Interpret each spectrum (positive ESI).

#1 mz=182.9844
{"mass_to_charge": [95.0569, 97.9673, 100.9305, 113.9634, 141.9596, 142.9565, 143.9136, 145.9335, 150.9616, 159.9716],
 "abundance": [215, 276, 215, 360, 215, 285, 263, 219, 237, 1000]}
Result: Reads as inorganic or metal-containing ion. This scan alone may not settle the call. Retention 47 s.

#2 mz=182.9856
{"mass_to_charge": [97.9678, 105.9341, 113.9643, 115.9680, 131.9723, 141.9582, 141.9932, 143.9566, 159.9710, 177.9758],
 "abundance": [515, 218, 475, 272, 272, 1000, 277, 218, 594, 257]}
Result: Reads as inorganic or metal-containing ion. Retention 50 s.

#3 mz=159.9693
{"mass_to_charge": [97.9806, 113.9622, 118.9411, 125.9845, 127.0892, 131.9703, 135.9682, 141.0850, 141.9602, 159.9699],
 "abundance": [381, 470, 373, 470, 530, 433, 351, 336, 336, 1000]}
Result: Ion formula probably C4H2NO4S+. This scan alone may not settle the call. Some main peaks are unassigned, so the spectrum may be mixed. Retention 52 s.

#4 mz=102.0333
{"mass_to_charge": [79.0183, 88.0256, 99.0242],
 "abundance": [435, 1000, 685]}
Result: Ion formula probably C7H4N+. Possibly formed in the source. Some main peaks are unassigned, so the spectrum may be mixed. Retention 53 s.

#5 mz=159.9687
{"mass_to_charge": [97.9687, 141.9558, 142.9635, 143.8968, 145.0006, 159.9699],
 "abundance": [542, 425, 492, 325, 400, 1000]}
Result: Ion formula probably C4H2NO4S+. This scan alone may not settle the call. Retention 57 s.

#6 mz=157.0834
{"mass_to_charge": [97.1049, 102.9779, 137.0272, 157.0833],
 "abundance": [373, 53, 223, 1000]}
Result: Ion formula probably C6H14NaO3+. This ion alone may not settle the call. Retention 66 s.

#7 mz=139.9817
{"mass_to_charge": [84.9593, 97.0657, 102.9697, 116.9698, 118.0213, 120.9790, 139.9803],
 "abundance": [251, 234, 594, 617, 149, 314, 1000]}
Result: Reads as inorganic or metal-containing ion. Retention 66 s.

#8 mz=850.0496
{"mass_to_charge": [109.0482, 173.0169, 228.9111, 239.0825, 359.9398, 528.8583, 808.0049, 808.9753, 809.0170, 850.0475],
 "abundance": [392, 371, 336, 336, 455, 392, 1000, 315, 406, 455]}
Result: Mass differences fit C3H6 to 808.0049. Low-mass fragments fit 109.0482 C3H9O4+. No confident formula. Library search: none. Retention 69 s.

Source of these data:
Acquired on: maXis
Study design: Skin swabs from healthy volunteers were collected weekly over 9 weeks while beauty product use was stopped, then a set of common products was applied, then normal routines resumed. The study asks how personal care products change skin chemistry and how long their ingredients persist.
Sample metadata: run type: blank; method: C18 positive ESI, maXis Q-TOF
Study: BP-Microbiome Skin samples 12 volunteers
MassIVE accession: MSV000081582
